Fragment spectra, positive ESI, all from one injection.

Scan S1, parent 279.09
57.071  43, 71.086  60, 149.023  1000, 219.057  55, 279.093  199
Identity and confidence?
Small ions: 71.086 C5H11+. No confident formula. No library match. RT 0.5 min.

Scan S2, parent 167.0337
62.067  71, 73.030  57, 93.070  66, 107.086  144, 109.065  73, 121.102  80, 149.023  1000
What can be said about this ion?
No confident formula. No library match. RT 0.3 min.

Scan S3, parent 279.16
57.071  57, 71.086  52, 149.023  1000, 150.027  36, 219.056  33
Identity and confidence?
Small ions: 71.086 C5H11+, 57.071 C4H9+. No confident formula. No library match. RT 0.8 min.

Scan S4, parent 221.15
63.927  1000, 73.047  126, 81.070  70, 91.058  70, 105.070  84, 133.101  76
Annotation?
Small ions: 81.070 C6H9+. No confident formula. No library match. RT 0.5 min.

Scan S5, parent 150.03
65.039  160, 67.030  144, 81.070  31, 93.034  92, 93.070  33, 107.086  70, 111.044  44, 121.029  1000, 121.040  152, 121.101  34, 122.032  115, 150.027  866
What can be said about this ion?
Small ions: 67.030 C3H3N2+. No confident formula. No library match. RT 0.6 min.

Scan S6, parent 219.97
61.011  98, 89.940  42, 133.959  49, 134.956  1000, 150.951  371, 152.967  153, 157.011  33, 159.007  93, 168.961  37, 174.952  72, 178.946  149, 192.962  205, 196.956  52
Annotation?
Reads as inorganic or metal-containing ion. (p = 0.80). RT 0.8 min.

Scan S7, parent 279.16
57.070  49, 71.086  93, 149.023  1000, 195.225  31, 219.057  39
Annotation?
Small ions: 71.086 C5H11+. No confident formula. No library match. RT 0.2 min.

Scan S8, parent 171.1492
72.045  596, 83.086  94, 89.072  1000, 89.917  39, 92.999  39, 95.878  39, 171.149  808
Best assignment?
Small ions: 89.072 C3H9N2O+, 83.086 C6H11+, 72.045 C3H6NO+. No confident formula. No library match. RT 0.6 min.

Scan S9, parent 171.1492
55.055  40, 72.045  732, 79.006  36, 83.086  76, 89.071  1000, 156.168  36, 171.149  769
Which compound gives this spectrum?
Small ions: 89.071 C3H9N2O+, 83.086 C6H11+, 72.045 C3H6NO+. No confident formula. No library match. RT 0.6 min.

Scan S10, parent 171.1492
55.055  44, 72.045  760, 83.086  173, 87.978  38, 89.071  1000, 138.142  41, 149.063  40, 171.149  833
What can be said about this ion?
Small ions: 89.071 C3H9N2O+, 83.086 C6H11+, 72.045 C3H6NO+. No confident formula. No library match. RT 0.7 min.

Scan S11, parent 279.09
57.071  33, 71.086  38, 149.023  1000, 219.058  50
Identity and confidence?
No confident formula. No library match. RT 0.3 min.

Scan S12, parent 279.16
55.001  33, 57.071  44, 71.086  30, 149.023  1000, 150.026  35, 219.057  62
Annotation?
No confident formula. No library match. RT 0.0 min.

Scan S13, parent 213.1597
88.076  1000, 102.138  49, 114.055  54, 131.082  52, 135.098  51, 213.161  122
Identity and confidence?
Small ions: 131.082 C5H11N2O2+, 114.055 C5H8NO2+, 88.076 C4H10NO+. No confident formula. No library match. RT 0.4 min.

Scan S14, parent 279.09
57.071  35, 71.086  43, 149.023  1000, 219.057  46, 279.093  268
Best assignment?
No confident formula. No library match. RT 0.1 min.

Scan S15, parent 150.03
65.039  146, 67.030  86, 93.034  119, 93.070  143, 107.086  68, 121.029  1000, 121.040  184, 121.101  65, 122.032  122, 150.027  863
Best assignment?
Small ions: 67.030 C3H3N2+. No confident formula. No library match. RT 0.4 min.

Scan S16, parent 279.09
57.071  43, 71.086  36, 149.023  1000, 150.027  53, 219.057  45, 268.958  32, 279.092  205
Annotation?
No confident formula. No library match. RT 0.1 min.

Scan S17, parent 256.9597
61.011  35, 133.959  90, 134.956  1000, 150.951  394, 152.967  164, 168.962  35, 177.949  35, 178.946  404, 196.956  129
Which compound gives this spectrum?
Reads as inorganic or metal-containing ion. (p = 0.80). RT 0.8 min.

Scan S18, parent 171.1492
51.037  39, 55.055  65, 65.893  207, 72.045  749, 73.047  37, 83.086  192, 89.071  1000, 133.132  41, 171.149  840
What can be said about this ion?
Small ions: 89.071 C3H9N2O+, 83.086 C6H11+, 72.045 C3H6NO+, 55.055 C4H7+. No confident formula. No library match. RT 0.0 min.

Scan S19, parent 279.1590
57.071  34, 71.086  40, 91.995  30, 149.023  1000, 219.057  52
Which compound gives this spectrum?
No confident formula. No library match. RT 0.5 min.

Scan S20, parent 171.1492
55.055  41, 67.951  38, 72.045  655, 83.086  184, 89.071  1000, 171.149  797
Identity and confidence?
Small ions: 89.071 C3H9N2O+, 83.086 C6H11+, 72.045 C3H6NO+. No confident formula. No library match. RT 0.4 min.

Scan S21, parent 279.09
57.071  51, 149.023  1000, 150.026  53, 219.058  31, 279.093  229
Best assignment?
Small ions: 57.071 C4H9+. No confident formula. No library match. RT 0.2 min.

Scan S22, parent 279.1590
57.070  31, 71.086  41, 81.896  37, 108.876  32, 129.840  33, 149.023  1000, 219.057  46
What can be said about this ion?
No confident formula. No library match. RT 0.4 min.

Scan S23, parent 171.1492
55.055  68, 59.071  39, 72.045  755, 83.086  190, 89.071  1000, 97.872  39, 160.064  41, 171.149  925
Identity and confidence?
Small ions: 89.071 C3H9N2O+, 83.086 C6H11+, 72.045 C3H6NO+, 55.055 C4H7+. No confident formula. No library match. RT 0.8 min.

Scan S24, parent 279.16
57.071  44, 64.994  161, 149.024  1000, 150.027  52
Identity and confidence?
No confident formula. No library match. RT 0.7 min.

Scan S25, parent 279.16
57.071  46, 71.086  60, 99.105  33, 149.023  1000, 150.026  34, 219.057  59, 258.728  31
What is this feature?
Small ions: 71.086 C5H11+. No confident formula. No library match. RT 0.3 min.

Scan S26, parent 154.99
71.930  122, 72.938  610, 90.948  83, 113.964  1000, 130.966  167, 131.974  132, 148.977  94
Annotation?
Reads as inorganic or metal-containing ion. (p = 0.80). RT 0.8 min.

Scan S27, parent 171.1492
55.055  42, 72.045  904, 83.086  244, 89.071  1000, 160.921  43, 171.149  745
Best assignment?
Small ions: 89.071 C3H9N2O+, 83.086 C6H11+, 72.045 C3H6NO+. No confident formula. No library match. RT 0.2 min.

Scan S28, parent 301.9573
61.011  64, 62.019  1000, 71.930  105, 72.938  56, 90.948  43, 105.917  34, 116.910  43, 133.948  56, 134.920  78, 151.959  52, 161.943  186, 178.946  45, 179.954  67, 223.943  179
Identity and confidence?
Reads as inorganic or metal-containing ion. (p = 0.80). RT 0.8 min.

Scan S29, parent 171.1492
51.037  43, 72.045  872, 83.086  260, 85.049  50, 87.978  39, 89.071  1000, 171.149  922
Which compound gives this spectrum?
Small ions: 89.071 C3H9N2O+, 83.086 C6H11+, 72.045 C3H6NO+. No confident formula. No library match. RT 0.1 min.

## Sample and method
Organism or sample type: Euphorbiaceae
Acquired on: Q-Exactive Plus
Preparation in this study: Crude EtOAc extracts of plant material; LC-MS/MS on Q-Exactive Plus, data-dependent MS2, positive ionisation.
Sample metadata: setting: New Caledonia; method: Q-Exactive Plus, ddMS2, positive mode; extract: ethyl acetate; material: plant crude extract
Dataset: New Caledonian Euphorbiaceae part2
